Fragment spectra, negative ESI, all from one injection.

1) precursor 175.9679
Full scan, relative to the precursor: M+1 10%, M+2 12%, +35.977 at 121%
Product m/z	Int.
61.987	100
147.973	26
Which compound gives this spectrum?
Reads as inorganic or metal-containing ion. Observed at 10.0 min. Collision energy 30.

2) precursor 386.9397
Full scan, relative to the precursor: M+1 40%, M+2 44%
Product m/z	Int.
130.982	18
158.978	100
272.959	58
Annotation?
Reads as inorganic or metal-containing ion. Observed at 10.1 min. Collision energy 30.

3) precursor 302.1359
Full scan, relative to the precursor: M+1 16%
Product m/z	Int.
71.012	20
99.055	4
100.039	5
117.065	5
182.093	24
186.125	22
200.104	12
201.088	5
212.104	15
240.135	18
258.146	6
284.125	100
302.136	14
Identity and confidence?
Best ion formula, uncertain: C12H20N3O6-. Observed at 10.1 min. Collision energy 30.

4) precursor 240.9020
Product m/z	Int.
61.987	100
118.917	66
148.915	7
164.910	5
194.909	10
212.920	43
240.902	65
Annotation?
Reads as inorganic or metal-containing ion. Observed at 10.1 min. Collision energy 30.

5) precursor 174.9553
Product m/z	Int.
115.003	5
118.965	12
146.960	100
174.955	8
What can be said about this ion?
Reads as inorganic or metal-containing ion. Observed at 10.1 min. Collision energy 30.

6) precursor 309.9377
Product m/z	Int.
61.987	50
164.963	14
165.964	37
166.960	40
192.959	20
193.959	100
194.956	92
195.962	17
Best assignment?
Reads as inorganic or metal-containing ion. Observed at 10.1 min. Collision energy 30.

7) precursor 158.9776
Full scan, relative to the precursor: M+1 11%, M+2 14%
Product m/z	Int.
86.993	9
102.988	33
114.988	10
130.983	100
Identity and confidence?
Likely magnesium adduct ion: MgC3H3O6-. Observed at 10.1 min. Collision energy 30.

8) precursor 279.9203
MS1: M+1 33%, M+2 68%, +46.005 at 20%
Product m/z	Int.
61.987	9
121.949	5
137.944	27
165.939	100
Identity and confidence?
Reads as inorganic or metal-containing ion. Observed at 10.1 min. Collision energy 30.

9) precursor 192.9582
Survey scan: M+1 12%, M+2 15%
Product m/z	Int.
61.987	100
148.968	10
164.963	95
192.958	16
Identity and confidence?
Reads as inorganic or metal-containing ion. A better scan would help confirm this. Observed at 10.1 min. Collision energy 30.

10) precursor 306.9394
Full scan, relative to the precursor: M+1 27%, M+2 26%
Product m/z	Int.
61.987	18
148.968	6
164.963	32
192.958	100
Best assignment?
Reads as inorganic or metal-containing ion. Observed at 10.1 min. Collision energy 30.

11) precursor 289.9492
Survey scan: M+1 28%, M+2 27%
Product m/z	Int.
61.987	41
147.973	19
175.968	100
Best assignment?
Reads as inorganic or metal-containing ion. Observed at 10.1 min. Collision energy 30.

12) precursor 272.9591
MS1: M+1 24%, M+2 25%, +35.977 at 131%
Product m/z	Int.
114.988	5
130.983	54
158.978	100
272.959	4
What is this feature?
Reads as inorganic or metal-containing ion. Observed at 10.1 min. Collision energy 30.

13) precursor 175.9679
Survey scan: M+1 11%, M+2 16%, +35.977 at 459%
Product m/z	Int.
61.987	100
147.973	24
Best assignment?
Reads as inorganic or metal-containing ion. Observed at 10.1 min. Collision energy 30.

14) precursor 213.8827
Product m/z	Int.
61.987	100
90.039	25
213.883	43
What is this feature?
Reads as inorganic or metal-containing ion. A better scan would help confirm this. The spectrum may be mixed. Observed at 10.1 min. Collision energy 30.

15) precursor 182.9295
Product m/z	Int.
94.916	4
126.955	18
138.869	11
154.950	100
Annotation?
Reads as inorganic or metal-containing ion. The spectrum may be mixed. Observed at 10.1 min. Collision energy 30.

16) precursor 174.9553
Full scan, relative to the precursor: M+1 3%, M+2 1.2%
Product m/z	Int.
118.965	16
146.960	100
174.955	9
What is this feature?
Likely calcium adduct ion: CaC3H3O6-. Observed at 10.1 min. Collision energy 30.

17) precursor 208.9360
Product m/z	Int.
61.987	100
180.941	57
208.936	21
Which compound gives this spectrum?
Reads as inorganic or metal-containing ion. Observed at 10.1 min. Collision energy 30.

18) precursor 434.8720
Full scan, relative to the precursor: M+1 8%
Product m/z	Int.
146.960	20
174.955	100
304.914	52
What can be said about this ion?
Reads as inorganic or metal-containing ion. Observed at 10.1 min. Collision energy 30.

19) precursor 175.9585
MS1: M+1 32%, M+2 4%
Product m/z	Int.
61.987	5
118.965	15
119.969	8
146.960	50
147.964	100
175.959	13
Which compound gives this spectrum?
Reads as inorganic or metal-containing ion. Observed at 10.1 min. Collision energy 30.

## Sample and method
Sample origin: Arabidopsis thaliana
Instrument: Thermo Q Exactive HF hybrid Orbitrap
Material: plant tissue
Method: HILIC amide, negative mode
Study: Arabidopsis Nit1 knockout metabolomics
